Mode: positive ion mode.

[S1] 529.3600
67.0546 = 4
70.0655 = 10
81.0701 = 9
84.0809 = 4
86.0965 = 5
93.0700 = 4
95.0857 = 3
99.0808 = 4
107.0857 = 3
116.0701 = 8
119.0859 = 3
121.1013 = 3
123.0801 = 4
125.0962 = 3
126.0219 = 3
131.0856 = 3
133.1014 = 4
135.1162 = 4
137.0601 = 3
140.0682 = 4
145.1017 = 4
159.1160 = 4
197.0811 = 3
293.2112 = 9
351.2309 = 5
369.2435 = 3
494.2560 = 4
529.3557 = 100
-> By mass alone: 145.1017 C11H13+, 135.1162 C10H15+, 133.1014 C10H13+, 131.0856 C10H11+, 121.1013 C9H13+, 119.0859 C9H11+, 116.0701 C5H10NO2+, 107.0857 C8H11+, 95.0857 C7H11+, 93.0700 C7H9+, 86.0965 C5H12N+, 84.0809 C5H10N+, 81.0701 C6H9+, 70.0655 C4H8N+, 67.0546 C5H7+. RT = 218 s

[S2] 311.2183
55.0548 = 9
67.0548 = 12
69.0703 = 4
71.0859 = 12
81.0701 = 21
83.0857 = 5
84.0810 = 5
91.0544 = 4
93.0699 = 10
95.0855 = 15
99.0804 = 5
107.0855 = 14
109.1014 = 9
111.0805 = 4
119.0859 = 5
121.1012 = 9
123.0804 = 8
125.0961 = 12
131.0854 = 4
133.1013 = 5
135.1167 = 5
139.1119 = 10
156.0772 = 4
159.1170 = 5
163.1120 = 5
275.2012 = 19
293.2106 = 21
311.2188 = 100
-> By mass alone: 109.1014 C8H13+, 107.0855 C8H11+, 95.0855 C7H11+, 93.0699 C7H9+, 91.0544 C7H7+, 84.0810 C5H10N+, 83.0857 C6H11+, 81.0701 C6H9+, 71.0859 C5H11+, 69.0703 C5H9+, 67.0548 C5H7+, 55.0548 C4H7+. RT = 235 s

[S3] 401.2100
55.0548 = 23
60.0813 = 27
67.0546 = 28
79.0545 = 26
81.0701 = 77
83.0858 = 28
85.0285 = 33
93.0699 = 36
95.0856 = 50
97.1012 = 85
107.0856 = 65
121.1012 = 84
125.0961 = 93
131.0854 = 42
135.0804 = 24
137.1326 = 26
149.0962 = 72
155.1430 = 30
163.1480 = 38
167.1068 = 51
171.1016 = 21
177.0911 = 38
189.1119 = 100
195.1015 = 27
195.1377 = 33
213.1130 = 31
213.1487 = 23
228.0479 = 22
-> By mass alone: 163.1480 C12H19+, 137.1326 C10H17+, 131.0854 C10H11+, 121.1012 C9H13+, 107.0856 C8H11+, 97.1012 C7H13+, 95.0856 C7H11+, 93.0699 C7H9+, 85.0285 C4H5O2+, 83.0858 C6H11+, 81.0701 C6H9+, 79.0545 C6H7+, 67.0546 C5H7+, 60.0813 C3H10N+, 55.0548 C4H7+. Tentative formulas, best first: C19H33N2O5S+, score 0.21. RT = 218 s

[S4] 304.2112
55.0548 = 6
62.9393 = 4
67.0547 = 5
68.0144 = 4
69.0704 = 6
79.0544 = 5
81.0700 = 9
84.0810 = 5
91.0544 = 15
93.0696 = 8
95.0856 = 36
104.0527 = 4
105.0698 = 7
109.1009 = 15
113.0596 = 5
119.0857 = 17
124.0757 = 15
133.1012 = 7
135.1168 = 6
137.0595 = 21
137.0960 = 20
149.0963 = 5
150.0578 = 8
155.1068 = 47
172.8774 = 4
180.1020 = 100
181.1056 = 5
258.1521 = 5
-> By mass alone: 135.1168 C10H15+, 133.1012 C10H13+, 119.0857 C9H11+, 109.1009 C8H13+, 105.0698 C8H9+, 95.0856 C7H11+, 93.0696 C7H9+, 91.0544 C7H7+, 81.0700 C6H9+, 79.0544 C6H7+, 69.0704 C5H9+, 67.0547 C5H7+, 55.0548 C4H7+. Tentative formulas, best first: C15H30NO5+, score 0.37. RT = 225 s

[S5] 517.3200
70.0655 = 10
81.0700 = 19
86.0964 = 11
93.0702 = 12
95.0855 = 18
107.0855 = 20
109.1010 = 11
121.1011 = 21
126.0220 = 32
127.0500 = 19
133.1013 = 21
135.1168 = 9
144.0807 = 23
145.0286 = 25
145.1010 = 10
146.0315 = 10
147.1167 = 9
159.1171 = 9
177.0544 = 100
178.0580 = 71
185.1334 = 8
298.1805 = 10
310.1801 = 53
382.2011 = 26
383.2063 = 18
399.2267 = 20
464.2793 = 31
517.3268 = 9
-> By mass alone: 159.1171 C12H15+, 147.1167 C11H15+, 145.1010 C11H13+, 144.0807 C10H10N+, 135.1168 C10H15+, 133.1013 C10H13+, 121.1011 C9H13+, 109.1010 C8H13+, 107.0855 C8H11+, 95.0855 C7H11+, 93.0702 C7H9+, 86.0964 C5H12N+, 81.0700 C6H9+, 70.0655 C4H8N+. RT = 221 s

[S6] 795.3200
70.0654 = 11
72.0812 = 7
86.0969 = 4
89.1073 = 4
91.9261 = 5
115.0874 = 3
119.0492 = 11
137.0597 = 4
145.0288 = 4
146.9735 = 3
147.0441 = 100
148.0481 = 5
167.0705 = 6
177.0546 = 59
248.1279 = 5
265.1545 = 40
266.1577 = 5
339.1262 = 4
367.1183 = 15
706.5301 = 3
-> By mass alone: 72.0812 C4H10N+, 70.0654 C4H8N+. RT = 234 s

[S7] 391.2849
81.0700 = 15 C6H9+
93.0699 = 7 C7H9+
95.0855 = 13 C7H11+
105.0698 = 10 C8H9+
107.0855 = 10 C8H11+
109.1012 = 11 C8H13+
119.0856 = 9 C9H11+
121.1011 = 11 C9H13+
131.0854 = 7 C10H11+
133.1011 = 13 C10H13+
135.1167 = 12 C10H15+
145.1012 = 12 C11H13+
147.1168 = 17 C11H15+
149.0233 = 24 C8H5O3+
149.1324 = 8 C11H17+
159.1169 = 33 C12H15+
161.1325 = 20 C12H17+
173.1324 = 12 C13H17+
175.1480 = 8 C13H19+
185.1323 = 7 C14H17+
199.1479 = 10 C15H19+
213.1637 = 11 C16H21+
319.2420 = 7 C24H31+ loss of H8O4
337.2521 = 18 C24H33O+ loss of 3 H2O
355.2632 = 100 C24H35O2+ loss of 2 H2O
356.2664 = 32
373.2739 = 19 C24H37O3+ loss of H2O
374.2775 = 7
-> Likely cholic acid, CC(CCC(=O)O)C1CCC2C3C(O)CC4CC(O)CCC4(C)C3CC(O)C12C or a close isomer (C24H40O5, [M+H-H2O]+). RT = 231 s.
Ranked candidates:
  cholic acid, CC(CCC(=O)O)C1CCC2C3C(O)CC4CC(O)CCC4(C)C3CC(O)C12C as [M+H-H2O]+, p=0.35
  CC(CCC(=O)O)C1CCC2C3CCC4CC(O)CCC4(C)C34OC4CC12C as [M+H]+, p=0.04
  3beta-Hydroxy-11-oxo-5beta-cholan-24-oic Acid, CC(CCC(=O)O)C1CCC2C3CCC4CC(O)CCC4(C)C3C(=O)CC12C as [M+H]+, p=0.04
  CC(CCC(=O)O)C1CCC2C3C(O)CC4CC(O)CCC4(C)C3C(O)CC12C as [M+H-H2O]+, p=0.04
  3alpha,12alpha,15alpha-Trihydroxy-5beta-cholan-24-oic Acid, CC(CCC(=O)O)C1CC(O)C2C3CCC4CC(O)CCC4(C)C3CC(O)C12C as [M+H-H2O]+, p=0.04
  none of these, p=0.49

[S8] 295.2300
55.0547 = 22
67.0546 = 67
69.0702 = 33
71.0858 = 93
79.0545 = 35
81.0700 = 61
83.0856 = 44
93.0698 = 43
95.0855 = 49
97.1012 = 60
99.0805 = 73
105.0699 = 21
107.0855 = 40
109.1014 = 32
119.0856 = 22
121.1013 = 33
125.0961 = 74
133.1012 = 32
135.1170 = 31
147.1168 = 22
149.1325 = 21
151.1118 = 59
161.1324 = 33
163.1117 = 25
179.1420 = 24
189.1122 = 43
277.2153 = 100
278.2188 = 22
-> By mass alone: 95.0855 C7H11+, 93.0698 C7H9+, 83.0856 C6H11+, 81.0700 C6H9+, 79.0545 C6H7+, 71.0858 C5H11+, 69.0702 C5H9+, 67.0546 C5H7+, 55.0547 C4H7+. RT = 224 s

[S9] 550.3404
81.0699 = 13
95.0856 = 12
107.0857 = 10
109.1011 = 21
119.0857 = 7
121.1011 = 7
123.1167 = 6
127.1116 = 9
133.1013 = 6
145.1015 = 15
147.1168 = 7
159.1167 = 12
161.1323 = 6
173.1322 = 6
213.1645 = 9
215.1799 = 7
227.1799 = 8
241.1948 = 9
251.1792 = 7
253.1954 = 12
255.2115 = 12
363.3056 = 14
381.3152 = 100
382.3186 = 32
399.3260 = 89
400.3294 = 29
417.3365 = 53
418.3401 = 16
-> Likely formula C27H48O8S ([M+NH4]+, ion C27H52NO8S+). RT = 229 s

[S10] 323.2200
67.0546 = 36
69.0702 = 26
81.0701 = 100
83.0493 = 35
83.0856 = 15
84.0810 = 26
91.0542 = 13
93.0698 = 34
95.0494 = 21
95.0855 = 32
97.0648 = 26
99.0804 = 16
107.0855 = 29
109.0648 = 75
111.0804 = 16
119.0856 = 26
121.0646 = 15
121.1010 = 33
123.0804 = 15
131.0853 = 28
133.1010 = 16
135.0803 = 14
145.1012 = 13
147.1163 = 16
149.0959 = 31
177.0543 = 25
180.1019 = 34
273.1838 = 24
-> By mass alone: 147.1163 C11H15+, 145.1012 C11H13+, 133.1010 C10H13+, 131.0853 C10H11+, 121.1010 C9H13+, 119.0856 C9H11+, 107.0855 C8H11+, 95.0855 C7H11+, 93.0698 C7H9+, 91.0542 C7H7+, 84.0810 C5H10N+, 83.0856 C6H11+, 81.0701 C6H9+, 69.0702 C5H9+, 67.0546 C5H7+. RT = 214 s

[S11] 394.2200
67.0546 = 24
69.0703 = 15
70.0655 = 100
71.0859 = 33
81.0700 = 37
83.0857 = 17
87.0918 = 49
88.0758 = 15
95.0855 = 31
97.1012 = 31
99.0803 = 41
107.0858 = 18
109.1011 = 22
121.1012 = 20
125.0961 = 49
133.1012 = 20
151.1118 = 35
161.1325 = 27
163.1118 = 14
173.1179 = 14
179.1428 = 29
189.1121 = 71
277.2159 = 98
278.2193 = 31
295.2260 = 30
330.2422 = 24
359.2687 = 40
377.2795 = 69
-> By mass alone: 173.1179 C9H17O3+, 161.1325 C12H17+, 133.1012 C10H13+, 121.1012 C9H13+, 109.1011 C8H13+, 107.0858 C8H11+, 97.1012 C7H13+, 95.0855 C7H11+, 88.0758 C4H10NO+, 87.0918 C4H11N2+, 83.0857 C6H11+, 81.0700 C6H9+, 71.0859 C5H11+, 70.0655 C4H8N+, 69.0703 C5H9+, 67.0546 C5H7+. RT = 228 s

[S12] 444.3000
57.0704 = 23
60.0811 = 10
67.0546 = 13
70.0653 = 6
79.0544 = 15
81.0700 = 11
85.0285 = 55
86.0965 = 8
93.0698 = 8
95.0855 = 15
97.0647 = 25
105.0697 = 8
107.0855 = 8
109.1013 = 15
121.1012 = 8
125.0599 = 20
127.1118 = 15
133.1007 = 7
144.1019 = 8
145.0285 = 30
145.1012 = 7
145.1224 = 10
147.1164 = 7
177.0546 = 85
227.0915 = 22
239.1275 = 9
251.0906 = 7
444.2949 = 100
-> By mass alone: 147.1164 C11H15+, 145.1012 C11H13+, 133.1007 C10H13+, 121.1012 C9H13+, 109.1013 C8H13+, 107.0855 C8H11+, 105.0697 C8H9+, 95.0855 C7H11+, 93.0698 C7H9+, 86.0965 C5H12N+, 85.0285 C4H5O2+, 81.0700 C6H9+, 79.0544 C6H7+, 70.0653 C4H8N+, 67.0546 C5H7+, 60.0811 C3H10N+, 57.0704 C4H9+. RT = 227 s

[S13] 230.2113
55.0547 = 26 C4H7+
57.0704 = 23 C4H9+
67.0546 = 11 C5H7+
69.0702 = 54 C5H9+
71.0859 = 15 C5H11+
81.0701 = 37 C6H9+
83.0857 = 52 C6H11+
85.1012 = 10 C6H13+
93.0700 = 17 C7H9+
95.0855 = 44 C7H11+
97.0649 = 20 C6H9O+
97.1012 = 53 C7H13+
99.0802 = 9 C6H11O+
107.0855 = 27 C8H11+
109.1011 = 22 C8H13+
111.0805 = 22 C7H11O+
111.1167 = 17 C8H15+
121.1011 = 50 C9H13+
123.1167 = 8 C9H15+
125.0959 = 24 C8H13O+
135.1170 = 23 C10H15+ loss of C3H13NO2
139.1117 = 17
149.1325 = 14 C11H17+ loss of C2H11NO2
177.1637 = 100 C13H21+ loss of 2 H2O + NH3
178.1672 = 14
195.1743 = 56 C13H23O+ loss of H2O + NH3
212.2010 = 32 C13H26NO+ loss of H2O
230.2116 = 11 C13H28NO2+ (precursor)
-> Likely formula C13H27NO2 ([M+H]+, ion C13H28NO2+). RT = 228 s.
Ranked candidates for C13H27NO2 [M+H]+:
  NC(=O)CCCCCCCCCCCCO (in silico), p=0.07
  13-amino-tridecanoic acid, NCCCCCCCCCCCCC(=O)O, p=0.05
  12-aminotridecanoic acid, CC(N)CCCCCCCCCCC(=O)O, p=0.05
  none of these, p=0.83

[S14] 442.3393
57.0340 = 8 C3H5O+
59.0496 = 100 C3H7O+
70.0654 = 7
72.0811 = 14
81.0701 = 10 C6H9+
84.0809 = 17
93.0699 = 5 C7H9+
95.0854 = 9 C7H11+
98.0601 = 10
99.0803 = 6 C6H11O+
115.0866 = 17
117.0910 = 38 C6H13O2+
119.0857 = 6 C9H11+
121.1015 = 9 C9H13+
130.0865 = 11
137.0597 = 45 C8H9O2+
145.0282 = 12
145.1015 = 5 C11H13+
175.1334 = 11 C9H19O3+
177.0546 = 45
178.0583 = 9
211.0943 = 15
250.1431 = 10
265.1545 = 11
267.1698 = 13
287.1959 = 19
325.1067 = 6
371.2600 = 6
-> [M+NH4]+ of C21H44O8, probably PPG (7), CC(O)COC(C)COC(C)COC(C)COC(C)COC(C)COC(C)CO. Likely class: Organooxygen compounds. RT = 218 s.
Ranked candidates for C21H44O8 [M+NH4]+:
  PPG (7), CC(O)COC(C)COC(C)COC(C)COC(C)COC(C)COC(C)CO, p=0.80
  none of these, p=0.20

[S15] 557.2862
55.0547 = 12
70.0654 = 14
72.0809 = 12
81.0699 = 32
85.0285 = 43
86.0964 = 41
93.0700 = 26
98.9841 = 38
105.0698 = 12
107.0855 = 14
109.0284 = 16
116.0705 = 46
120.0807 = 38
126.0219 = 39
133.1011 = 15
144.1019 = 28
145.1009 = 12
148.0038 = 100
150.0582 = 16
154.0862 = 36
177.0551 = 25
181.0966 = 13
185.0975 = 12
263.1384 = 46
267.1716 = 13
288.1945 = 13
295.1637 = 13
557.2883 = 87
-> By mass alone: 145.1009 C11H13+, 133.1011 C10H13+, 120.0807 C8H10N+, 116.0705 C5H10NO2+, 107.0855 C8H11+, 105.0698 C8H9+, 93.0700 C7H9+, 86.0964 C5H12N+, 85.0285 C4H5O2+, 81.0699 C6H9+, 72.0809 C4H10N+, 70.0654 C4H8N+, 55.0547 C4H7+. RT = 213 s

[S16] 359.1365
67.0545 = 6 C5H7+
69.0703 = 2 C5H9+
71.0859 = 2 C5H11+
79.0544 = 2 C6H7+
81.0699 = 8 C6H9+
83.0856 = 4 C6H11+
93.0697 = 5 C7H9+
95.0855 = 7 C7H11+
97.1012 = 4 C7H13+
107.0857 = 9 C8H11+
109.1011 = 2 C8H13+
121.1010 = 5 C9H13+
123.0802 = 4 C8H11O+
125.0962 = 9 C8H13O+
133.1012 = 3 C10H13+
135.0801 = 2 C9H11O+
135.1169 = 2 C10H15+
147.1163 = 4 C11H15+
149.0960 = 2 C10H13O+
151.1115 = 2 C10H15O+
172.1694 = 6
189.1120 = 5
277.1784 = 7
277.2130 = 3
279.1962 = 2
295.1913 = 4
305.1734 = 4
359.1367 = 100 C20H20N2NaO3+ (precursor)
-> [M+Na]+ of C20H20N2O3, probably COc1cc(C=CC(=O)NCCc2c[nH]c3ccccc23)ccc1O. Another ion of the same compound would help confirm this. RT = 231 s

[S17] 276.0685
55.0548 = 28 C4H7+
67.0545 = 44 C5H7+
69.0702 = 28 C5H9+
71.0859 = 34
72.0810 = 40
79.0545 = 40 C6H7+
81.0700 = 69 C6H9+
83.0857 = 22
91.0542 = 28 C7H7+
93.0699 = 100 C7H9+
95.0855 = 48
99.0806 = 23
105.0701 = 51 C8H9+
107.0855 = 55 C8H11+
109.1013 = 24
119.0854 = 39 C9H11+
121.1009 = 49
133.1012 = 45
135.1167 = 49
145.1013 = 24 C11H13+
147.1164 = 36
149.1325 = 44
161.1327 = 31
200.0294 = 38 C12H8OS+•
217.0322 = 47 C12H9O2S+ loss of C2H5NO
231.0476 = 43 C13H11O2S+ loss of CH3NO
235.1702 = 22
276.0683 = 30 C14H14NO3S+ (precursor)
-> Ion formula probably C14H14NO3S+. A better scan would help confirm this. RT = 220 s

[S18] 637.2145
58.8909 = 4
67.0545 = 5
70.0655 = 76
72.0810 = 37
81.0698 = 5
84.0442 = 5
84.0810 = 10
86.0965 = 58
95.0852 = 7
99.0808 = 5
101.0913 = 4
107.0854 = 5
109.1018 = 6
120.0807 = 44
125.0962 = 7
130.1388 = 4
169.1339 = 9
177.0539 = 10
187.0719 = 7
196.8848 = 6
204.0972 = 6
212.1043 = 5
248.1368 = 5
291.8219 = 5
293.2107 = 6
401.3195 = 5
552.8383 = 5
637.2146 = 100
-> By mass alone: 120.0807 C8H10N+, 109.1018 C8H13+, 107.0854 C8H11+, 95.0852 C7H11+, 86.0965 C5H12N+, 84.0810 C5H10N+, 84.0442 C4H6NO+, 81.0698 C6H9+, 72.0810 C4H10N+, 70.0655 C4H8N+, 67.0545 C5H7+. RT = 227 s

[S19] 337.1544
117.0336 = 2
144.0808 = 4
145.0284 = 25 C9H5O2+
146.0317 = 3
177.0546 = 100 C10H9O3+ feruloyl acylium
178.0579 = 12
-> [M+H]+ of C20H20N2O3, probably COc1cc(C=CC(=O)NCCc2c[nH]c3ccccc23)ccc1O. RT = 230 s.
Ranked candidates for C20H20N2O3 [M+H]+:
  COc1cc(C=CC(=O)NCCc2c[nH]c3ccccc23)ccc1O, p=0.76
  none of these, p=0.24

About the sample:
Sample origin: Mus musculus
MS platform: Q Exactive
Study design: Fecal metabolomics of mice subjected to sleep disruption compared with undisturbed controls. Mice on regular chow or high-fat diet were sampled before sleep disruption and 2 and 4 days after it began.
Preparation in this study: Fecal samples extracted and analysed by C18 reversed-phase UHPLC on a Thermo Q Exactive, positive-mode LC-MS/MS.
Strain: C57BL/6N
Material: feces
Method: C18 RP UHPLC, Q Exactive, positive mode
Latitude and longitude as deposited: 42.06 N, 87.67 W
Medium: regular chow diet
Time: before sleep disruption
Treatment: control (no sleep disruption)
Data set: ONR MouseStudy
Tags: Sleep Disruption
